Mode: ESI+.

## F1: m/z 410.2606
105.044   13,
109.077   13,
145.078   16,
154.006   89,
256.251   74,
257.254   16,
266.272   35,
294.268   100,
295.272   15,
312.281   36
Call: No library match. Formula: undetermined. Fragments with one fitting formula: 105.044 C6H5N2+. RT = 4.9 min

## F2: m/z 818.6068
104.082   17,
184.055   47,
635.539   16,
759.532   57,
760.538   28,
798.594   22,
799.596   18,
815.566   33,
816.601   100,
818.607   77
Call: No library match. Formula: undetermined. Neutral losses: C3H9N to 759.532. Fragments with one fitting formula: 104.082 C3H10N3O+. RT = 9.7 min

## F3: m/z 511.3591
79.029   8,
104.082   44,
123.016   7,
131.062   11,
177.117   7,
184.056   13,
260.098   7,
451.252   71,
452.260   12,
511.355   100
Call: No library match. Formula: undetermined. Fragments with one fitting formula: 104.082 C3H10N3O+, 79.029 C4H3N2+. RT = 7.9 min

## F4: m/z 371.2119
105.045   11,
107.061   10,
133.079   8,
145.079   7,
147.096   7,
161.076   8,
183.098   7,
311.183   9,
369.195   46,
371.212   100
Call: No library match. Candidate ion formulas, none certain: C17H31N4O3S+ (52% of fragment height). Fragments with one fitting formula: 107.061 C6H7N2+, 105.045 C6H5N2+. RT = 4.6 min

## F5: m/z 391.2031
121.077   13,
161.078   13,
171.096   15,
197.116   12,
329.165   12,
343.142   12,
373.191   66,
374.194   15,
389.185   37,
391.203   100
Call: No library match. Formula: undetermined. Neutral losses: H2O to 373.191. RT = 2.9 min

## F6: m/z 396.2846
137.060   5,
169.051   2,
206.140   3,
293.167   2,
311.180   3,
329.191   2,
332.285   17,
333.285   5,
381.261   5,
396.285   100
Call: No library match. Formula: undetermined. Fragments with one fitting formula: 169.051 C9H5N4+, 137.060 C8H9O2+. RT = 7.0 min

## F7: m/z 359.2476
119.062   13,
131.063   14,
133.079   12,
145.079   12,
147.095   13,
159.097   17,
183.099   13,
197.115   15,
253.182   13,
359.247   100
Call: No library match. Formula: undetermined. RT = 5.7 min

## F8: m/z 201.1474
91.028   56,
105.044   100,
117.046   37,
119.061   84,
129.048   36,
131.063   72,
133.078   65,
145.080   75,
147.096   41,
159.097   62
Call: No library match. Formula: undetermined. RT = 6.9 min

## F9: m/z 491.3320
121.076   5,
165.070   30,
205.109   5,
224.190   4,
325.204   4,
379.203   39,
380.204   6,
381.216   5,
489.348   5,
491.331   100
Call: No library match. Formula: undetermined. Fragments with one fitting formula: 165.070 C13H9+. RT = 9.0 min

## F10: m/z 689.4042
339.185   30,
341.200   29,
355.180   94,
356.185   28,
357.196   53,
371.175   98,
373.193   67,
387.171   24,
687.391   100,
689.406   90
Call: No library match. Candidate ion formulas, none certain: C34H61N2O10S+ (100% of fragment height). RT = 7.1 min

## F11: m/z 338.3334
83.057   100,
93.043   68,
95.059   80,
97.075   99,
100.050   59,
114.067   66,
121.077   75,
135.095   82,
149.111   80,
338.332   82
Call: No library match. Formula: undetermined. RT = 8.7 min

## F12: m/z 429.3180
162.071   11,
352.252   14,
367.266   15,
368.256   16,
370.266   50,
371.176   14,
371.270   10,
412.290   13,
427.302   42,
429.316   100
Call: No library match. Formula: undetermined. Neutral losses: NH3 to 412.290. RT = 3.4 min

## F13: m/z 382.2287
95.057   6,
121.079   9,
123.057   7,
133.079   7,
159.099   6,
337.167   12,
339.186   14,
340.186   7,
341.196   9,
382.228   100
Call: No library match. Formula: undetermined. RT = 3.8 min

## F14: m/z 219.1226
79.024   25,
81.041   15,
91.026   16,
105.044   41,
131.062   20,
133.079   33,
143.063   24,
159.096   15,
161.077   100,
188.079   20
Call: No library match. Formula: undetermined. RT = 3.4 min

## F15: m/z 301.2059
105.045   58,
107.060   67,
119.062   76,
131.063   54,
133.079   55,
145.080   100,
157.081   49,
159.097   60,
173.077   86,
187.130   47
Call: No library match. Formula: undetermined. RT = 6.4 min

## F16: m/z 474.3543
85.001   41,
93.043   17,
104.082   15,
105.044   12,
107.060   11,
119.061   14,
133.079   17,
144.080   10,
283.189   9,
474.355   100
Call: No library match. Formula: undetermined. Fragments with one fitting formula: 144.080 C10H10N+, 107.060 C6H7N2+, 104.082 C3H10N3O+. RT = 6.0 min

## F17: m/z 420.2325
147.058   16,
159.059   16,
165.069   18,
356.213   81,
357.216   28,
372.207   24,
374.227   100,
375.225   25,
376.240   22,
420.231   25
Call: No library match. Candidate ion formulas, none certain: C22H34N3O3S+ (56% of fragment height). Top candidate: [M+H]+ of C22H33N3O3S. Under C22H34N3O3S+: peaks explained: 374.227 C21H32N3OS+, 165.069 C5H13N2O2S+, 159.059 C6H11N2OS+, 147.058 C5H11N2OS+. Neutral losses: CH2O2 to 374.227. RT = 0.4 min

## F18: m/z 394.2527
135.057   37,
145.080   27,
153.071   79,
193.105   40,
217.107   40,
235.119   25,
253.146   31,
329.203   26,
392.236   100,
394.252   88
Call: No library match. Formula: undetermined. RT = 0.4 min

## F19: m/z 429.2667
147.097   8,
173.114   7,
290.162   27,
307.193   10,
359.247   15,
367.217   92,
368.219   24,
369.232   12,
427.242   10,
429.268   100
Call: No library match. Formula: undetermined. RT = 5.7 min

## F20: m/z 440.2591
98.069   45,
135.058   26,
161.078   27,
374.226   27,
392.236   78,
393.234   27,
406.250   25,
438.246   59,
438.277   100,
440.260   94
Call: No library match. Formula: undetermined. RT = 0.3 min

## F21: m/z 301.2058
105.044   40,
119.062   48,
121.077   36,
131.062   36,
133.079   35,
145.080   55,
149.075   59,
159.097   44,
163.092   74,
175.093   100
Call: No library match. Formula: undetermined. RT = 8.6 min

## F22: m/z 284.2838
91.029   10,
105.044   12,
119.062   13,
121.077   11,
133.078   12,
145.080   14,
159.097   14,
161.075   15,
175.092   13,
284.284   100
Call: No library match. Formula: undetermined. RT = 8.0 min

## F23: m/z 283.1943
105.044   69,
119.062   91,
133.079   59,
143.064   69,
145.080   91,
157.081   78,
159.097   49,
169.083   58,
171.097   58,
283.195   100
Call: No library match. Formula: undetermined. RT = 3.3 min

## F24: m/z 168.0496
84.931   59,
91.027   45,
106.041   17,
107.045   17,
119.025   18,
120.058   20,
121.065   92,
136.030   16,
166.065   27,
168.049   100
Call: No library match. Formula: undetermined. Fragments with one fitting formula: 121.065 C8H9O+. RT = 0.3 min

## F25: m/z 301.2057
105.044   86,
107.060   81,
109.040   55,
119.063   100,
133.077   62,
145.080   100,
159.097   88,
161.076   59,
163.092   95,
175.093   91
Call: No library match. Formula: undetermined. RT = 7.7 min

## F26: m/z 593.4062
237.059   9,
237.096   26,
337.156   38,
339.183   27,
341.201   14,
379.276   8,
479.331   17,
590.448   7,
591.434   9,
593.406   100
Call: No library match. Formula: undetermined. RT = 9.8 min

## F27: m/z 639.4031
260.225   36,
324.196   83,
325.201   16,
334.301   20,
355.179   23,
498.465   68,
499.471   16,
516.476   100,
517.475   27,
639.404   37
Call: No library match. Formula: undetermined. RT = 8.5 min

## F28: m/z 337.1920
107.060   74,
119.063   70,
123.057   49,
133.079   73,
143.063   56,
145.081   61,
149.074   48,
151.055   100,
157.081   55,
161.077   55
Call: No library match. Formula: undetermined. Fragments with one fitting formula: 107.060 C6H7N2+. RT = 3.0 min

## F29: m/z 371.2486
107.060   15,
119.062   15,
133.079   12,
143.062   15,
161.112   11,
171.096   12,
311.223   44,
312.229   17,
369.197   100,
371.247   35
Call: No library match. Formula: undetermined. Fragments with one fitting formula: 107.060 C6H7N2+. RT = 6.8 min

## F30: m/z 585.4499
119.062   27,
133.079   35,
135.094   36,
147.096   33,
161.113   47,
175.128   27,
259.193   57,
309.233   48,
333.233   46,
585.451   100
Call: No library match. Formula: undetermined. RT = 8.9 min

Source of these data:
Organism or sample type: Sarcophyton glaucum
Acquired on: maXis
Preparation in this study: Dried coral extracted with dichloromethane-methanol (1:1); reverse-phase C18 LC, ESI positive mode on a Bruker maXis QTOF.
This injection: extract: dichloromethane-methanol (1:1); method: C18 reverse phase, ESI positive, maXis; material: soft coral, dried; setting: marine, 5-30 m depth
Title: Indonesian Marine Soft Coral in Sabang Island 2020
